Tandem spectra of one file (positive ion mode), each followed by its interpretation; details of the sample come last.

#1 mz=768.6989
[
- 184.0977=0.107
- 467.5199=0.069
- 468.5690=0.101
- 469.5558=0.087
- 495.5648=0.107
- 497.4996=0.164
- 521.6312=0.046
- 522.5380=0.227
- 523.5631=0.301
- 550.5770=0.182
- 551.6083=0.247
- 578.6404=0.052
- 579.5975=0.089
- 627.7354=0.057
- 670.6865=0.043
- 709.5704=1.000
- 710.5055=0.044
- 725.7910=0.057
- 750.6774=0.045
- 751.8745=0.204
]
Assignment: Best ion formula, uncertain: C47H92NO6+. The selected precursor is its M+2 isotope peak. Elutes at 67.8 min.

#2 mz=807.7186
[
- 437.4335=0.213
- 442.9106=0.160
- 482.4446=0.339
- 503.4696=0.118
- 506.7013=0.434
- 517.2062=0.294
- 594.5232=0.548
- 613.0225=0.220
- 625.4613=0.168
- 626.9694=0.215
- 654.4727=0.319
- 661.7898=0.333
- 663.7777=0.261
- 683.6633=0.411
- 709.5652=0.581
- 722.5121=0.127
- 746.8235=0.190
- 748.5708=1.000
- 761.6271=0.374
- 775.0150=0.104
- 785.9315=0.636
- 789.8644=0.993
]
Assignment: Best ion formula, uncertain: C49H95N2O6+. Another ion of the same compound would help confirm this. Elutes at 67.9 min.

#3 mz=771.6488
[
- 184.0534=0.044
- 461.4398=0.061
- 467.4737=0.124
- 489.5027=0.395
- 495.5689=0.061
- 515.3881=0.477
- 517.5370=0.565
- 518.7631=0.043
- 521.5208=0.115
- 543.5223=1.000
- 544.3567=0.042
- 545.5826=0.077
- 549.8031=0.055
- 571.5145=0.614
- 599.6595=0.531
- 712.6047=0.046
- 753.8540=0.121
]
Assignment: The ion is C47H88NaO6+. This scan alone may not settle the call. Elutes at 67.9 min.

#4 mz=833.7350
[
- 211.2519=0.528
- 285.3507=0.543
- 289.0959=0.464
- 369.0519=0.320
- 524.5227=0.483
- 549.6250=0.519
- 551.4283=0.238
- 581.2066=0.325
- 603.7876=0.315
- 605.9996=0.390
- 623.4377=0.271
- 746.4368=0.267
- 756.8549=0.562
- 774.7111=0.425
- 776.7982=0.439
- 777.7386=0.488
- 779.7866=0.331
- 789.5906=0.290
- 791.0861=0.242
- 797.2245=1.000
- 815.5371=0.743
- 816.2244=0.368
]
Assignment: Best ion formula, uncertain: C51H97N2O6+. Another ion of the same compound would help confirm this. Elutes at 68.0 min.

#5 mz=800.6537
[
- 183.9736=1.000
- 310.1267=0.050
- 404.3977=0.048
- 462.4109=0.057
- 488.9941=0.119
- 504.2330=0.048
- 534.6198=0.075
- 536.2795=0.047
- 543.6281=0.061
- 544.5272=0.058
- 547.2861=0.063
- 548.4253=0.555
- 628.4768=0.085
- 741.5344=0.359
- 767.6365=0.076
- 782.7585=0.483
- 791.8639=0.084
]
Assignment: Best ion formula, uncertain: C46H91NO7P+. This scan alone may not settle the call. Elutes at 68.0 min.

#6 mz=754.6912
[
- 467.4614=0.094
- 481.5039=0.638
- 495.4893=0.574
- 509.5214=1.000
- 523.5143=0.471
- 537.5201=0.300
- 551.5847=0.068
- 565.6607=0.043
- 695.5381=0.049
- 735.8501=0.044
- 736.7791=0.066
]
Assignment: The ion is C46H92NO6+. This scan alone may not settle the call. Elutes at 68.2 min.

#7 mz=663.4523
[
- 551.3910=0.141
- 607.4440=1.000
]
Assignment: The ion is C42H64O4P+. This scan alone may not settle the call. Some main peaks are unassigned, so the spectrum may be mixed. Elutes at 68.2 min.

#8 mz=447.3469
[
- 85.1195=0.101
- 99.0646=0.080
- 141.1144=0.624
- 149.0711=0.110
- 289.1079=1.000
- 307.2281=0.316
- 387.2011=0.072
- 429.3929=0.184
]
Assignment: Best ion formula, uncertain: C28H47O4+. Some main peaks are unassigned, so the spectrum may be mixed. Elutes at 68.3 min.

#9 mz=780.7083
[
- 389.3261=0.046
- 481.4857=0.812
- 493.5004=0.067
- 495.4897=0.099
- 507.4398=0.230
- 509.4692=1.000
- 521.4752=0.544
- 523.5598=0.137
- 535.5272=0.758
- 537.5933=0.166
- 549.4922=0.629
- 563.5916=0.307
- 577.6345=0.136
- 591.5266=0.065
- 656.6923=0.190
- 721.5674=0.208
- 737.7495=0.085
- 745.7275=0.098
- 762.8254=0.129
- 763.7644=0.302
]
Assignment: Best ion formula, uncertain: C48H94NO6+. Elutes at 68.3 min.

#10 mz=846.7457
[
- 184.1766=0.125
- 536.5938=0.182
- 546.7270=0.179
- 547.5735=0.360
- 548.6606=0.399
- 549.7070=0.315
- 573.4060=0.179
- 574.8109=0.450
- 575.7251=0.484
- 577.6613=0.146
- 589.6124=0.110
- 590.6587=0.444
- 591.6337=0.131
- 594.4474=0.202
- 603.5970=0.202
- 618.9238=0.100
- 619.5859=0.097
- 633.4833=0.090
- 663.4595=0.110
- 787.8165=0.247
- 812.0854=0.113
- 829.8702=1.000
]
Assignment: Best ion formula, uncertain: C53H98NO6+. The selected precursor is its M+2 isotope peak. Elutes at 68.3 min.

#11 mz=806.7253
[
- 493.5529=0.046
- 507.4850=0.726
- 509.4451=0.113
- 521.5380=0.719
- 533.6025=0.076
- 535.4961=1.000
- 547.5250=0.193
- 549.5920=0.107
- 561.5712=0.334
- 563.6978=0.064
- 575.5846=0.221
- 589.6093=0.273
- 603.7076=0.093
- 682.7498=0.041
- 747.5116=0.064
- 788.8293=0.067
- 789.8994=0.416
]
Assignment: The ion is C50H96NO6+. This scan alone may not settle the call. Elutes at 68.4 min.

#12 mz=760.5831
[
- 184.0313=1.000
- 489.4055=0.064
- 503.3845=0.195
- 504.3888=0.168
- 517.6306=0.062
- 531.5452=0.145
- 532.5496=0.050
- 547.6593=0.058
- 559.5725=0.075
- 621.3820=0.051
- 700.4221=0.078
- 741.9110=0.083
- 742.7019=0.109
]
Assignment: Tentatively the lipid PC 34:1 (C42H83NO8P, [M]+). Elutes at 68.5 min.
Fragment ions: 489.4055 C28H58O4P+; 503.3845 C28H56O5P+

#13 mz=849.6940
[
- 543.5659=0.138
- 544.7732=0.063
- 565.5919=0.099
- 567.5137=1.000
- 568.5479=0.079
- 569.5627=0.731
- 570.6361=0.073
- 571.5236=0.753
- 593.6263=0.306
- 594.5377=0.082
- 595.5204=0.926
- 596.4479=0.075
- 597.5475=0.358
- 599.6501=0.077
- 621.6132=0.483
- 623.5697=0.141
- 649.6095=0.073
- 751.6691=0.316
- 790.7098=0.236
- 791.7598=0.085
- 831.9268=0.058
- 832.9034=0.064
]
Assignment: Ion C55H93O6+, likely [M+H]+ of C55H92O6; structure open. This scan alone may not settle the call. Elutes at 68.5 min.
Fragment ions: 565.5919 C38H77O2+; 567.5137 C39H67O2+; 569.5627 C40H73O+; 571.5236 C42H67+; 597.5475 C37H73O5+; 599.6501 C43H83+

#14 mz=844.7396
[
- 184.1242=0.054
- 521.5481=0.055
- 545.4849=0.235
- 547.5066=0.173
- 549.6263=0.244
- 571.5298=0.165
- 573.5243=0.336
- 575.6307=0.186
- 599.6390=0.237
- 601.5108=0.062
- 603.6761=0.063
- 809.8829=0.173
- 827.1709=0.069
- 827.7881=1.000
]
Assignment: Best ion formula, uncertain: C53H98NO6+. Elutes at 68.5 min.

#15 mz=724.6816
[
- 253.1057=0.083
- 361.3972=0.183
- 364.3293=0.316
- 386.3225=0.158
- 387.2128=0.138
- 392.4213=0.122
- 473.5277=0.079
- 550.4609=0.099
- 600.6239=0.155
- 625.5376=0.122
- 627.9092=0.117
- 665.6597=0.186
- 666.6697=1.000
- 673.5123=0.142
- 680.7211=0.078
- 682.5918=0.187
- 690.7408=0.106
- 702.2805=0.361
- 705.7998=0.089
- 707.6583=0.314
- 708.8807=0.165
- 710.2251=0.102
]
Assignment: Best ion formula, uncertain: C45H90NO5+. This scan alone may not settle the call. Elutes at 68.6 min.

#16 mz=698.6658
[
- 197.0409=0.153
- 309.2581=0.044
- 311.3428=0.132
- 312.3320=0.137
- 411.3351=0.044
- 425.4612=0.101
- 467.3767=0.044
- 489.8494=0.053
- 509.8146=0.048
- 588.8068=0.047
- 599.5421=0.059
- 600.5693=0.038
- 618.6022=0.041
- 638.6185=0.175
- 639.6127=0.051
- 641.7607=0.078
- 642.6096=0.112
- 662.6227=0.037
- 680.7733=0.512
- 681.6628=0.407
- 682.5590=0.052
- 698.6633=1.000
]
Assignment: Best ion formula, uncertain: C43H88NO5+. Elutes at 68.6 min.

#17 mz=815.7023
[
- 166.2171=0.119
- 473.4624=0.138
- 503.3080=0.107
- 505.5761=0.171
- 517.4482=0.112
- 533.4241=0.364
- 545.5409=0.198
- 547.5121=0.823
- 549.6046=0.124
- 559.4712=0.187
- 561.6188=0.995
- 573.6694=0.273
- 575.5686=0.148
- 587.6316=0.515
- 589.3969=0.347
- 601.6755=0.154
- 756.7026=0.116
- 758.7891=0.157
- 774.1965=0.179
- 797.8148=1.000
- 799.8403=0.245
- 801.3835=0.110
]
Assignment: Best ion formula, uncertain: C47H96N2O6P+. This scan alone may not settle the call. Elutes at 68.6 min.

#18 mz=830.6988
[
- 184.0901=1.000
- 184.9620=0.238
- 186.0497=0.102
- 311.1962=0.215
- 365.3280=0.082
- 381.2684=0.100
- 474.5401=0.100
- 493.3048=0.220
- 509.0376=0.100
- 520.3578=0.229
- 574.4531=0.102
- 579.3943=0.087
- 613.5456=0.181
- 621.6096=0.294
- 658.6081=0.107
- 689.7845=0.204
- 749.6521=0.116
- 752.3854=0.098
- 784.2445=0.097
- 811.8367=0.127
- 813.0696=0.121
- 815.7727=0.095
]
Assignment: Best ion formula, uncertain: C48H97NO7P+. This scan alone may not settle the call. Elutes at 68.6 min.

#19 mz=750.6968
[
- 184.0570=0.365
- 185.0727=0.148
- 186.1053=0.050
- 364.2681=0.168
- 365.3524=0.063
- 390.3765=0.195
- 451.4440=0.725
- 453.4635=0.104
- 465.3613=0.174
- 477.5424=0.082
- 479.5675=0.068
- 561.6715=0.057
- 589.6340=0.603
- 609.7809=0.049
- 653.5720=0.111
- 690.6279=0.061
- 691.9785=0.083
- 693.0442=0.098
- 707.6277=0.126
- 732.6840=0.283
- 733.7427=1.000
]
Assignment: Ion C47H92NO5+, likely [M+H]+ of C47H91NO5; structure open. Some main peaks are unassigned, so the spectrum may be mixed. Elutes at 68.7 min.

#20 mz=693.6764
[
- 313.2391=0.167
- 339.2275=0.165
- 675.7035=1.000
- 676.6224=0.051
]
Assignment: Best ion formula, uncertain: C45H89O4+. This scan alone may not settle the call. Some main peaks are unassigned, so the spectrum may be mixed. Elutes at 68.7 min.

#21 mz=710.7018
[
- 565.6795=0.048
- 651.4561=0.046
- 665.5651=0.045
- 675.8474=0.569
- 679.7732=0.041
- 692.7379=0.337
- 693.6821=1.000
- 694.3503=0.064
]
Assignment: Best ion formula, uncertain: C45H92NO4+. Elutes at 68.8 min.

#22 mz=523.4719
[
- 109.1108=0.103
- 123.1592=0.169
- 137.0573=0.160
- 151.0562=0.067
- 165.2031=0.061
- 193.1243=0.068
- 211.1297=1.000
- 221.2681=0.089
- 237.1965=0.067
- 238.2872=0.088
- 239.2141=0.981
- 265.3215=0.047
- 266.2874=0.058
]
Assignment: The ion is C33H63O4+. This scan alone may not settle the call. Elutes at 68.9 min.

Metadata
Organism or sample type: Homo sapiens
MS platform: LTQ Orbitrap Velos
Material: cultured lung cells, lipid extract
Method: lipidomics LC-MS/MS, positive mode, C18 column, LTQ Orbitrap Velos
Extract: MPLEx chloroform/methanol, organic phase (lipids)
Treatment: mock infection
Strain: Calu-3
Time: 48 h
Study: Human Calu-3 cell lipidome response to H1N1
Tags: omics, lipidomics, H7N9
